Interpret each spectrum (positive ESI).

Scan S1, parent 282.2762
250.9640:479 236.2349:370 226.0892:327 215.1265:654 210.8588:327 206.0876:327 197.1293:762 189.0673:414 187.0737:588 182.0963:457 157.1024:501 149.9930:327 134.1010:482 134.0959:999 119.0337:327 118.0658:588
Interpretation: Best ion formula, uncertain: C18H36NO+. A better scan would help confirm this. Much of the strong signal is not assigned to this ion. tR 579 s. Collision energy 15.

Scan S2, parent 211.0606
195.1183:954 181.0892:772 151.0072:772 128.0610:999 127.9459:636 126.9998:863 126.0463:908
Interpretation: Reads as multiply charged ion. Another ion of the same compound would help confirm this. (p = 0.90). tR 431 s. Collision energy 15.

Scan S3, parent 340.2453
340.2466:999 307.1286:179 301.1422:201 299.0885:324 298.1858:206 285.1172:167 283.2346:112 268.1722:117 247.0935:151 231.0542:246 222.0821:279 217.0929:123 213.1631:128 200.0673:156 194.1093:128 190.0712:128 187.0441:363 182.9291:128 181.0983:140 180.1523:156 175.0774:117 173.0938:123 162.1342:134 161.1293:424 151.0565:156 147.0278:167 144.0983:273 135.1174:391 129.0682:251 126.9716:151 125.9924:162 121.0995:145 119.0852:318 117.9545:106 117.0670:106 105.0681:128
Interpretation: Best ion formula, uncertain: C19H34NO4+. A better scan would help confirm this. Much of the strong signal is not assigned to this ion. tR 415 s. Collision energy 15.

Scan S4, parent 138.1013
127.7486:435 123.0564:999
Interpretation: Composition C7H12N3+; not identified further. A better scan would help confirm this. Much of the strong signal is not assigned to this ion. tR 718 s. Collision energy 15.

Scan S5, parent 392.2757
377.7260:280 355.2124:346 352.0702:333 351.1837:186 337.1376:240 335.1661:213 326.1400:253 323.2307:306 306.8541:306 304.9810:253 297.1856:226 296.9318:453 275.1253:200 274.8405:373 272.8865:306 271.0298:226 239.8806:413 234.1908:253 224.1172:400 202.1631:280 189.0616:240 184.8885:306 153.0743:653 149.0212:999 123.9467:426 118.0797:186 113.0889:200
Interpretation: Best ion formula, uncertain: C23H38NO4+. A better scan would help confirm this. Much of the strong signal is not assigned to this ion. tR 446 s. Collision energy 15.

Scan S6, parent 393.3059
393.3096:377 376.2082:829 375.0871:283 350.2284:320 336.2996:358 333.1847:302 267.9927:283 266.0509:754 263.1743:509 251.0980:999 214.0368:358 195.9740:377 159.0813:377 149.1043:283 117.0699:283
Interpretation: Best ion formula, uncertain: C21H42N2NaO3+. Another ion of the same compound would help confirm this. Much of the strong signal is not assigned to this ion. tR 477 s. Collision energy 15.

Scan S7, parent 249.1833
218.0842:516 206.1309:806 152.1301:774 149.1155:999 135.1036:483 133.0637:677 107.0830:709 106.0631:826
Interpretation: Best ion formula, uncertain: C16H25O2+. A better scan would help confirm this. Much of the strong signal is not assigned to this ion. tR 603 s. Collision energy 15.

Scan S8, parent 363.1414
319.2316:39 311.0531:36 291.0859:30 281.0466:33 263.0942:34 258.0759:35 240.1585:42 237.0518:34 235.0978:32 225.0914:35 213.0932:30 208.1213:33 187.1364:36 182.1038:41 180.0524:38 178.1660:31 163.0748:43[C10H11O2+] 161.1303:260 160.1236:36 160.1172:90 159.1163:999[C12H15+] 151.0726:47 150.9662:42 143.0851:42[C11H11+] 141.0184:191[C6H5O4+] 132.0236:30 131.0807:59 119.0853:35 118.0743:48 117.0690:270[C9H9+] 115.0545:79[C9H7+] 105.0698:56[C8H9+]
Interpretation: Composition C19H23O7+; not identified further. A better scan would help confirm this. (p = 0.96). tR 415 s. Collision energy 15.

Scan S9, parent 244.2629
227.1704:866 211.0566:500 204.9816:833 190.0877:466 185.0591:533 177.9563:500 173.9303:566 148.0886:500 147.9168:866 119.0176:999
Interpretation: Best ion formula, uncertain: C15H34NO+. Much of the strong signal is not assigned to this ion. tR 448 s. Collision energy 15.

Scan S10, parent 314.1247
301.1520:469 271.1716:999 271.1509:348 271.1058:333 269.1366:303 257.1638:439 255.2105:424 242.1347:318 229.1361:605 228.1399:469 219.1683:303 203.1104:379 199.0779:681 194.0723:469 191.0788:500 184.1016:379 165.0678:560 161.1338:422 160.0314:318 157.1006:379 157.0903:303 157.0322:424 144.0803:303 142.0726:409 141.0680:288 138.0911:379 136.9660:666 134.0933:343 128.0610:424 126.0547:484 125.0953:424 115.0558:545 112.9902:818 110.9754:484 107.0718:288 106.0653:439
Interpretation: Mass differences fit C6H8O6 to 138.0911. By mass alone: 161.1338 C12H17+, 106.0653 C7H8N+. tR 427 s. Collision energy 15.

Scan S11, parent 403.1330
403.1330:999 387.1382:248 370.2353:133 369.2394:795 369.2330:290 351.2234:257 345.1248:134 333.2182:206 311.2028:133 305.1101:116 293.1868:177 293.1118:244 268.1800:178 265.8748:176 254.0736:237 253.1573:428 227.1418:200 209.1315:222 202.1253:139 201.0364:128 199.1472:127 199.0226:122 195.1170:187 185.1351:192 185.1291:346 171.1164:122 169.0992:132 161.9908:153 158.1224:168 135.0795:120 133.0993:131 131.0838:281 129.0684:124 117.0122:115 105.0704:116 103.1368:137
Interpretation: By mass alone: 105.0704 C8H9+. tR 413 s. Collision energy 15.

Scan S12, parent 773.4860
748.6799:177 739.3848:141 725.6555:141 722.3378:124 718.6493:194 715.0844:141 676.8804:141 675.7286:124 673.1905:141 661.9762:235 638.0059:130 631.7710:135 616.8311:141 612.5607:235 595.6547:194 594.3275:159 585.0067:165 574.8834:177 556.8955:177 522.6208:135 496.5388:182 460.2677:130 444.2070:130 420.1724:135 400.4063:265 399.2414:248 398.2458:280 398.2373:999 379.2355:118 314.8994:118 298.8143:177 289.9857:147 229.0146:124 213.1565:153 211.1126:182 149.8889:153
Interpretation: Best ion formula, uncertain: C42H66N6NaO6+. Another ion of the same compound would help confirm this. Much of the strong signal is not assigned to this ion. tR 459 s. Collision energy 15.

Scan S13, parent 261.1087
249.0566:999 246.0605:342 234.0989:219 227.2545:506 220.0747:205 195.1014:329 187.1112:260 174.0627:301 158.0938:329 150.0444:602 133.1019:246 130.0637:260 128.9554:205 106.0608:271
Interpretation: By mass alone: 133.1019 C10H13+. The spectrum may be mixed. tR 576 s. Collision energy 15.

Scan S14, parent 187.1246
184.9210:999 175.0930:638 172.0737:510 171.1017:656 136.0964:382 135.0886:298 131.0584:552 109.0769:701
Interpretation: Best ion formula, uncertain: C12H15N2+. A better scan would help confirm this. Much of the strong signal is not assigned to this ion. tR 713 s. Collision energy 15.

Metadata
Acquired on: Waters SYNAPT G2-S
